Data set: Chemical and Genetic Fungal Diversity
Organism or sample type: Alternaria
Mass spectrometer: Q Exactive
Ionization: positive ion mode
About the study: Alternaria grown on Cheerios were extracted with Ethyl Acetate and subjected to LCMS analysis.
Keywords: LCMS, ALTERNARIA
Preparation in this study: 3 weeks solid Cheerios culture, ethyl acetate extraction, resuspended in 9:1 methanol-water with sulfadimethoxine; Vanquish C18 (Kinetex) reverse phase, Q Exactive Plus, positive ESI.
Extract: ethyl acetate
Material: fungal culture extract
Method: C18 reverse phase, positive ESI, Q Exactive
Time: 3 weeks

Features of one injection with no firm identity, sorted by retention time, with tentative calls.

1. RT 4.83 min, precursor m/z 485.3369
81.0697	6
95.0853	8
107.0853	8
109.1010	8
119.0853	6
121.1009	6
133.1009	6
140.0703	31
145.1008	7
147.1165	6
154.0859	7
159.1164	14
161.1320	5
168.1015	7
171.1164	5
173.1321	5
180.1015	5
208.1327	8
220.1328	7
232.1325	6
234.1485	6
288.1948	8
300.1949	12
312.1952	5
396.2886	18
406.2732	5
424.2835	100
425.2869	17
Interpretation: Ion formula probably C29H45N2O4+.
Assigned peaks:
- 81.0697 = C6H9+
- 95.0853 = C7H11+
- 107.0853 = C8H11+
- 109.1010 = C8H13+
- 119.0853 = C9H11+
- 140.0703 = C7H10NO2+
- 145.1008 = C11H13+
- 147.1165 = C11H15+
- 154.0859 = C8H12NO2+
- 159.1164 = C12H15+
- 161.1320 = C12H17+
- 168.1015 = C9H14NO2+
- 171.1164 = C13H15+
- 173.1321 = C13H17+
- 180.1015 = C10H14NO2+
- 208.1327 = C12H18NO2+
- 220.1328 = C13H18NO2+
- 232.1325 = C14H18NO2+
- 234.1485 = C14H20NO2+
- 288.1948 = C18H26NO2+
- 300.1949 = C19H26NO2+
- 312.1952 = C20H26NO2+
- 396.2886 = C26H38NO2+ loss of C3H7NO2
- 406.2732 = C27H36NO2+ loss of C2H9NO2
- 424.2835 = C27H38NO3+ loss of C2H7NO

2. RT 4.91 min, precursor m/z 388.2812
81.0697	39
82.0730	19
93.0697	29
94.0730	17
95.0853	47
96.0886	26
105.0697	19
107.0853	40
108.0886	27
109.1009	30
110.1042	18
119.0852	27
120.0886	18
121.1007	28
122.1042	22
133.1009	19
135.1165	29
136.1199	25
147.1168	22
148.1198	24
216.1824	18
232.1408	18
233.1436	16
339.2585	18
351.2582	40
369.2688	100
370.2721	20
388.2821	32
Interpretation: Fragments with one fitting formula: 147.1168 C11H15+, 135.1165 C10H15+, 119.0852 C9H11+, 109.1009 C8H13+, 107.0853 C8H11+, 105.0697 C8H9+, 95.0853 C7H11+, 93.0697 C7H9+, 81.0697 C6H9+.

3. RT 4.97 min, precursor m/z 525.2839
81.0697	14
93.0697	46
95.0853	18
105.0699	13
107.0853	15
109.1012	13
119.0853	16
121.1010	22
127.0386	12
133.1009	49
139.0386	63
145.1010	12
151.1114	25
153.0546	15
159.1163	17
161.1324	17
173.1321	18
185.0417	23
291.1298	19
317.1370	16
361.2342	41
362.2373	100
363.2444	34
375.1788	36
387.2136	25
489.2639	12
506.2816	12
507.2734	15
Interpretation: Neutral losses: H2O to 507.2734, 2 H2O to 489.2639. Fragments with one fitting formula: 173.1321 C13H17+, 161.1324 C12H17+, 159.1163 C12H15+, 153.0546 C8H9O3+, 151.1114 C10H15O+, 145.1010 C11H13+, 139.0386 C7H7O3+, 127.0386 C6H7O3+, 119.0853 C9H11+, 109.1012 C8H13+, 107.0853 C8H11+, 105.0699 C8H9+, 95.0853 C7H11+, 93.0697 C7H9+, 81.0697 C6H9+.

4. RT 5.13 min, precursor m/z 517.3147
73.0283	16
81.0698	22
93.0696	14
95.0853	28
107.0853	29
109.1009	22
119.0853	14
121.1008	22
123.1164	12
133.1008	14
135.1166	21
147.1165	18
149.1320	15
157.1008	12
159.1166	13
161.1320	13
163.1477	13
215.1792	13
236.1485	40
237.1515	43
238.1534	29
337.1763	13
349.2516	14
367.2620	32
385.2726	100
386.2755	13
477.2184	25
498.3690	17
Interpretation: C30H45O7+; most likely C30H44O7 as [M+H]+. No structure assigned. This scan alone may not settle the call.
Possible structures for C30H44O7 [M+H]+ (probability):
- Cucurbitacin D, CC(C)(O)C=CC(=O)C(C)(O)C1C(O)CC2(C)C3CC=C4C(CC(O)C(=O)C4(C)C)C3(C)C(=O)CC12C: 14%
- Saponaceolide O, C=C1CCC(CCC2CCC3(OC2)OC2(O)CCC3(C)OC2(C)C)C(C)(C)C1C(=O)CC1=CCOC1=O: 5%
- other: 81%
Assigned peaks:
- 73.0283 = C3H5O2+
- 81.0698 = C6H9+
- 93.0696 = C7H9+
- 95.0853 = C7H11+
- 107.0853 = C8H11+
- 109.1009 = C8H13+
- 119.0853 = C9H11+
- 123.1164 = C9H15+
- 135.1166 = C10H15+
- 147.1165 = C11H15+
- 149.1320 = C11H17+
- 157.1008 = C12H13+
- 159.1166 = C12H15+
- 161.1320 = C12H17+
- 163.1477 = C12H19+
- 215.1792 = C16H23+
- 349.2516 = C25H33O+
- 367.2620 = C25H35O2+
- 385.2726 = C25H37O3+

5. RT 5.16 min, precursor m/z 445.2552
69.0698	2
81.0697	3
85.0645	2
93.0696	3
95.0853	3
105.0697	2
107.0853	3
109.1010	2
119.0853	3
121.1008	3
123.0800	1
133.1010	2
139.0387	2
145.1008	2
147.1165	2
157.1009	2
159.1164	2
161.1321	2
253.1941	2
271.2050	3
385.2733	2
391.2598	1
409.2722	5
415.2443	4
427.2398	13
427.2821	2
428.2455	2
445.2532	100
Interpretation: C24H38NaO6+; most likely C24H38O6 as [M+Na]+. No structure assigned.
Assigned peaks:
- 69.0698 = C5H9+
- 81.0697 = C6H9+
- 85.0645 = C5H9O+
- 93.0696 = C7H9+
- 95.0853 = C7H11+
- 105.0697 = C8H9+
- 107.0853 = C8H11+
- 109.1010 = C8H13+
- 119.0853 = C9H11+
- 123.0800 = C8H11O+
- 139.0387 = C7H7O3+
- 145.1008 = C11H13+
- 147.1165 = C11H15+
- 157.1009 = C12H13+
- 159.1164 = C12H15+
- 161.1321 = C12H17+
- 253.1941 = C19H25+
- 271.2050 = C19H27O+
- 415.2443 = C23H36NaO5+ loss of CH2O
- 445.2532 = C24H38NaO6+ precursor

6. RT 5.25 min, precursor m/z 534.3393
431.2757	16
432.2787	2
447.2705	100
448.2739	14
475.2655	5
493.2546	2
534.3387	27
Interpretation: Tentative formulas, best first: C34H48NO2S+, score 0.72. The first would be C34H47NO2S as [M+H]+. Under C34H48NO2S+: peaks explained: 475.2655 C31H39O2S+, 447.2705 C30H39OS+, 431.2757 C30H39S+.

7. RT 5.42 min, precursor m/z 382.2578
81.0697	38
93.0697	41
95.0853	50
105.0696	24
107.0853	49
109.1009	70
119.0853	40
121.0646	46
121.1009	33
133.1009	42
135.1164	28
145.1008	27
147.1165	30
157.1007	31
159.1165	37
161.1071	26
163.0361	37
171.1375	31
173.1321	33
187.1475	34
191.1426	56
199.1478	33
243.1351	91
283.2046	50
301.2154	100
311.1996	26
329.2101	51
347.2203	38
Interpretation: Ion formula probably C21H36NO5+.
Possible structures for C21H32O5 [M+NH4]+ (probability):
- Tetrahydrocortisone, CC12CCC(O)CC1CCC1C2C(=O)CC2(C)C1CCC2(O)C(=O)CO: 22%
- other: 78%
Assigned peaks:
- 81.0697 = C6H9+
- 93.0697 = C7H9+
- 95.0853 = C7H11+
- 105.0696 = C8H9+
- 107.0853 = C8H11+
- 109.1009 = C8H13+
- 119.0853 = C9H11+
- 121.0646 = C8H9O+
- 135.1164 = C10H15+
- 145.1008 = C11H13+
- 147.1165 = C11H15+
- 157.1007 = C12H13+
- 159.1165 = C12H15+
- 171.1375 = C10H19O2+
- 173.1321 = C13H17+
- 187.1475 = C14H19+
- 191.1426 = C13H19O+
- 199.1478 = C15H19+
- 283.2046 = C20H27O+ loss of CH9NO4
- 301.2154 = C20H29O2+ loss of CH7NO3
- 311.1996 = C21H27O2+ loss of H9NO3
- 329.2101 = C21H29O3+ loss of 2 H2O + NH3
- 347.2203 = C21H31O4+ loss of H2O + NH3

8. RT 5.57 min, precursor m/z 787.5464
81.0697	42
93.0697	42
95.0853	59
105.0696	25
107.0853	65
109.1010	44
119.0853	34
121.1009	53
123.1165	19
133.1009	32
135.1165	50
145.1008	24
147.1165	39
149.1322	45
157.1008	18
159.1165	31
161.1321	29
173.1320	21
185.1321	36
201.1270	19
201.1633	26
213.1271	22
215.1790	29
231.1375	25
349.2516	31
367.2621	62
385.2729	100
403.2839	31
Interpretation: Fragments with one fitting formula: 173.1320 C13H17+, 161.1321 C12H17+, 159.1165 C12H15+, 157.1008 C12H13+, 149.1322 C11H17+, 147.1165 C11H15+, 145.1008 C11H13+, 135.1165 C10H15+, 123.1165 C9H15+, 119.0853 C9H11+, 109.1010 C8H13+, 107.0853 C8H11+, 105.0696 C8H9+, 95.0853 C7H11+, 93.0697 C7H9+, 81.0697 C6H9+.

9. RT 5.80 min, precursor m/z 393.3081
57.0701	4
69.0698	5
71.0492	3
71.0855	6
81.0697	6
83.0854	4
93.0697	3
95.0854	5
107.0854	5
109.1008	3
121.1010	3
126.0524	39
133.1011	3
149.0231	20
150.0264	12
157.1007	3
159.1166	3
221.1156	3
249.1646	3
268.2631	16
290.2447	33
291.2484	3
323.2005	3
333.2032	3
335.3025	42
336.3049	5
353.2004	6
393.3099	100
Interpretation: Tentatively Myristamidopropyl betaine, CCCCCCCCCCCCCC(=O)NCCC[N+](C)(C)CC(=O)[O-] or a related isomer (C21H42N2O3, [M+Na]+). Another ion of the same compound would help confirm this.
Assigned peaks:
- 57.0701 = C4H9+
- 69.0698 = C5H9+
- 71.0492 = C4H7O+
- 71.0855 = C5H11+
- 81.0697 = C6H9+
- 83.0854 = C6H11+
- 93.0697 = C7H9+
- 95.0854 = C7H11+
- 107.0854 = C8H11+
- 109.1008 = C8H13+
- 126.0524 = C4H9NNaO2+
- 157.1007 = C12H13+
- 159.1166 = C12H15+
- 268.2631 = C17H34NO+
- 290.2447 = C17H33NNaO+
- 335.3025 = C19H40N2NaO+ loss of C2H2O2
- 393.3099 = C21H42N2NaO3+ precursor

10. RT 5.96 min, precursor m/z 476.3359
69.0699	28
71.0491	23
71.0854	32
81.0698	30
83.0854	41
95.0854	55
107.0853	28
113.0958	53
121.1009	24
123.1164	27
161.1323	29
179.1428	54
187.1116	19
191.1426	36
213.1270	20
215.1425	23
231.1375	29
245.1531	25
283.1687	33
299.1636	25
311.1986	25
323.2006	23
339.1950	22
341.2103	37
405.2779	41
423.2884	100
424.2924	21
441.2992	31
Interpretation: Ion formula probably C28H46NO5+.
Assigned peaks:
- 69.0699 = C5H9+
- 71.0491 = C4H7O+
- 71.0854 = C5H11+
- 81.0698 = C6H9+
- 83.0854 = C6H11+
- 95.0854 = C7H11+
- 107.0853 = C8H11+
- 113.0958 = C7H13O+
- 123.1164 = C9H15+
- 161.1323 = C12H17+
- 179.1428 = C12H19O+
- 187.1116 = C13H15O+
- 191.1426 = C13H19O+
- 213.1270 = C15H17O+
- 215.1425 = C15H19O+
- 231.1375 = C15H19O2+
- 245.1531 = C16H21O2+
- 405.2779 = C28H37O2+ loss of H9NO3
- 423.2884 = C28H39O3+ loss of 2 H2O + NH3
- 441.2992 = C28H41O4+ loss of H2O + NH3

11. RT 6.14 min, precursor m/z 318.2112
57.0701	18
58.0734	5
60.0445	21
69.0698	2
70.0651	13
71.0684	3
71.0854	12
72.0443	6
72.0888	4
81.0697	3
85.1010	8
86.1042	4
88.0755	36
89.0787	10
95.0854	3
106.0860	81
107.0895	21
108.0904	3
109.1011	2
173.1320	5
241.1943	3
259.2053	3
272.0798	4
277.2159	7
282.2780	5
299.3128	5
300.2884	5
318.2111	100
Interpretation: Fragments with one fitting formula: 106.0860 C4H12NO2+, 88.0755 C4H10NO+, 85.1010 C6H13+, 72.0443 C3H6NO+, 71.0854 C5H11+, 70.0651 C4H8N+, 60.0445 C2H6NO+, 57.0701 C4H9+.

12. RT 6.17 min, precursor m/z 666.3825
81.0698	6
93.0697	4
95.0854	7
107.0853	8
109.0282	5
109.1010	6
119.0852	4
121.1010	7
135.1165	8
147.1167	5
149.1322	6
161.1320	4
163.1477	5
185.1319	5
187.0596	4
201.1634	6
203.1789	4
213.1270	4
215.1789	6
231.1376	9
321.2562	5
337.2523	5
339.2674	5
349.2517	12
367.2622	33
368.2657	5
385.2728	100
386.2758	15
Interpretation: C35H56NO11+; most likely C35H52O11 as [M+NH4]+. No structure assigned.
Assigned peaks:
- 81.0698 = C6H9+
- 95.0854 = C7H11+
- 107.0853 = C8H11+
- 109.0282 = C6H5O2+
- 109.1010 = C8H13+
- 119.0852 = C9H11+
- 135.1165 = C10H15+
- 147.1167 = C11H15+
- 149.1322 = C11H17+
- 161.1320 = C12H17+
- 163.1477 = C12H19+
- 185.1319 = C14H17+
- 187.0596 = C8H11O5+
- 201.1634 = C15H21+
- 203.1789 = C15H23+
- 213.1270 = C15H17O+
- 215.1789 = C16H23+
- 231.1376 = C15H19O2+
- 321.2562 = C24H33+
- 337.2523 = C24H33O+
- 339.2674 = C24H35O+
- 349.2517 = C25H33O+
- 367.2622 = C25H35O2+
- 385.2728 = C25H37O3+

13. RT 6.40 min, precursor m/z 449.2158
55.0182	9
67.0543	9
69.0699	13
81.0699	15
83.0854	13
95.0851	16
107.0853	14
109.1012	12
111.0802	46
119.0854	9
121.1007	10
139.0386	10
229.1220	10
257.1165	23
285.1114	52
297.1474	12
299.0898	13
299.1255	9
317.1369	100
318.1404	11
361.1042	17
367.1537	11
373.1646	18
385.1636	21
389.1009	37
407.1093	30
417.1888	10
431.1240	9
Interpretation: C24H33O8+; most likely C24H32O8 as [M+H]+. No structure assigned.
Assigned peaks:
- 55.0182 = C3H3O+
- 67.0543 = C5H7+
- 69.0699 = C5H9+
- 81.0699 = C6H9+
- 83.0854 = C6H11+
- 95.0851 = C7H11+
- 107.0853 = C8H11+
- 109.1012 = C8H13+
- 111.0802 = C7H11O+
- 119.0854 = C9H11+
- 139.0386 = C7H7O3+
- 229.1220 = C15H17O2+
- 257.1165 = C16H17O3+
- 285.1114 = C17H17O4+
- 297.1474 = C19H21O3+
- 317.1369 = C18H21O5+
- 367.1537 = C22H23O5+ loss of C2H10O3
- 373.1646 = C21H25O6+ loss of C3H8O2
- 385.1636 = C22H25O6+ loss of C2H8O2
- 417.1888 = C23H29O7+ loss of CH4O

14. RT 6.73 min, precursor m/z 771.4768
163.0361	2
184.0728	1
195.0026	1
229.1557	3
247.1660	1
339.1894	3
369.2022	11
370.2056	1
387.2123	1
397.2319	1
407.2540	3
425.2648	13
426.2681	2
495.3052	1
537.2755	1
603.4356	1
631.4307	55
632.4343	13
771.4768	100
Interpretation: Ion formula probably C46H68NaO8+. This scan alone may not settle the call.
Assigned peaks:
- 229.1557 = C14H22NaO+
- 369.2022 = C21H30NaO4+
- 407.2540 = C25H36NaO3+
- 425.2648 = C25H38NaO4+
- 631.4307 = C39H60NaO5+
- 771.4768 = C46H68NaO8+ precursor

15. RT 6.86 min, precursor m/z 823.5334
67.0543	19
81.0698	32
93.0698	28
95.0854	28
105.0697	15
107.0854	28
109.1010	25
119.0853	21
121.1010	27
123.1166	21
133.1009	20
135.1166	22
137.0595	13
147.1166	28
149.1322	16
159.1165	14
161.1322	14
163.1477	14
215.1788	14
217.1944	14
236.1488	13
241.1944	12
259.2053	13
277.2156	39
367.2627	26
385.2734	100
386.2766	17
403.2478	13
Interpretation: Fragments with one fitting formula: 163.1477 C12H19+, 161.1322 C12H17+, 159.1165 C12H15+, 149.1322 C11H17+, 147.1166 C11H15+, 137.0595 C8H9O2+, 135.1166 C10H15+, 123.1166 C9H15+, 119.0853 C9H11+, 109.1010 C8H13+, 107.0854 C8H11+, 105.0697 C8H9+, 95.0854 C7H11+, 93.0698 C7H9+, 81.0698 C6H9+, 67.0543 C5H7+.

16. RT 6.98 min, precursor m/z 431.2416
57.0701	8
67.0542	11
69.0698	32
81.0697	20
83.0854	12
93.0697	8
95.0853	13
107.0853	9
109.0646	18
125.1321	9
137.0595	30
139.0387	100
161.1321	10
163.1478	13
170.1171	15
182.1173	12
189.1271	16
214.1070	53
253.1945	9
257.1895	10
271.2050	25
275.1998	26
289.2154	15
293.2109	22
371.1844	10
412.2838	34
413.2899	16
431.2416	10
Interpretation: Ion formula probably C25H35O6+.
Assigned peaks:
- 57.0701 = C4H9+
- 67.0542 = C5H7+
- 69.0698 = C5H9+
- 81.0697 = C6H9+
- 83.0854 = C6H11+
- 93.0697 = C7H9+
- 95.0853 = C7H11+
- 107.0853 = C8H11+
- 109.0646 = C7H9O+
- 125.1321 = C9H17+
- 137.0595 = C8H9O2+
- 139.0387 = C7H7O3+
- 161.1321 = C12H17+
- 163.1478 = C12H19+
- 189.1271 = C13H17O+
- 253.1945 = C19H25+
- 257.1895 = C18H25O+
- 271.2050 = C19H27O+
- 275.1998 = C18H27O2+
- 289.2154 = C19H29O2+
- 293.2109 = C18H29O3+
- 371.1844 = C22H27O5+ loss of C3H8O
- 431.2416 = C25H35O6+ precursor

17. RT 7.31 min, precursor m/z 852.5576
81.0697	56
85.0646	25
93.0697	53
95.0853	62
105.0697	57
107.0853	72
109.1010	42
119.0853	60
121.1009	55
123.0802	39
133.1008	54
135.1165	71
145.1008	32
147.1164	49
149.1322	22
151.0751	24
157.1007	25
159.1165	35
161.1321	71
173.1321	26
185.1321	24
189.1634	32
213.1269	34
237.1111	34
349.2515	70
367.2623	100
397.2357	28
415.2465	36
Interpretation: Ion formula probably C43H83NO13P+. Another ion of the same compound would help confirm this.
Assigned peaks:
- 81.0697 = C6H9+
- 85.0646 = C5H9O+
- 93.0697 = C7H9+
- 95.0853 = C7H11+
- 105.0697 = C8H9+
- 107.0853 = C8H11+
- 109.1010 = C8H13+
- 119.0853 = C9H11+
- 123.0802 = C8H11O+
- 135.1165 = C10H15+
- 145.1008 = C11H13+
- 147.1164 = C11H15+
- 149.1322 = C11H17+
- 151.0751 = C9H11O2+
- 157.1007 = C12H13+
- 159.1165 = C12H15+
- 161.1321 = C12H17+
- 173.1321 = C13H17+
- 185.1321 = C14H17+
- 189.1634 = C14H21+
- 213.1269 = C15H17O+
- 237.1111 = C13H17O4+
- 349.2515 = C25H33O+
- 367.2623 = C25H35O2+
- 397.2357 = C25H33O4+
- 415.2465 = C25H35O5+

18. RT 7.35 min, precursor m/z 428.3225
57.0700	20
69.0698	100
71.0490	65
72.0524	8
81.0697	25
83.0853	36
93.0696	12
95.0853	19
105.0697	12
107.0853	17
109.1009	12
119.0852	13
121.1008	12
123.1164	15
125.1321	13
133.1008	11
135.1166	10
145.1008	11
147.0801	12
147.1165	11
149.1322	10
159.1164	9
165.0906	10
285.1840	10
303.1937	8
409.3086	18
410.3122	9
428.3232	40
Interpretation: Ion formula probably C20H46NO8+. This spectrum alone may not be enough to confirm it.
Assigned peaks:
- 57.0700 = C4H9+
- 69.0698 = C5H9+
- 71.0490 = C4H7O+
- 81.0697 = C6H9+
- 83.0853 = C6H11+
- 93.0696 = C7H9+
- 95.0853 = C7H11+
- 105.0697 = C8H9+
- 107.0853 = C8H11+
- 109.1009 = C8H13+
- 119.0852 = C9H11+
- 123.1164 = C9H15+
- 125.1321 = C9H17+
- 135.1166 = C10H15+
- 145.1008 = C11H13+
- 147.0801 = C10H11O+
- 147.1165 = C11H15+
- 149.1322 = C11H17+
- 159.1164 = C12H15+
- 165.0906 = C10H13O2+
- 428.3232 = C20H46NO8+ precursor

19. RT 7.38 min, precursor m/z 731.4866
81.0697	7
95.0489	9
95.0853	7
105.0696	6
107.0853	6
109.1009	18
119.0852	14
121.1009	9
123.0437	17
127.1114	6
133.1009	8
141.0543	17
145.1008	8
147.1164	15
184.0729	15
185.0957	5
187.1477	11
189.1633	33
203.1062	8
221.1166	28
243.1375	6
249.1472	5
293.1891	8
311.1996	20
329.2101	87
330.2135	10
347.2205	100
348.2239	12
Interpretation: Tentative formulas, best first: C46H67O7+, score 0.65. The first would be C46H66O7 as [M+H]+. Under C46H67O7+: fragments: 347.2205 C21H31O4+, 329.2101 C21H29O3+, 311.1996 C21H27O2+, 293.1891 C21H25O+, 249.1472 C15H21O3+, 243.1375 C16H19O2+, 221.1166 C13H17O3+, 203.1062 C13H15O2+, 189.1633 C14H21+, 187.1477 C14H19+, 185.0957 C13H13O+, 147.1164 C11H15+, 145.1008 C11H13+, 141.0543 C7H9O3+, 127.1114 C8H15O+, 123.0437 C7H7O2+, 119.0852 C9H11+, 109.1009 C8H13+, 107.0853 C8H11+, 105.0696 C8H9+, 95.0853 C7H11+, 95.0489 C6H7O+, 81.0697 C6H9+.
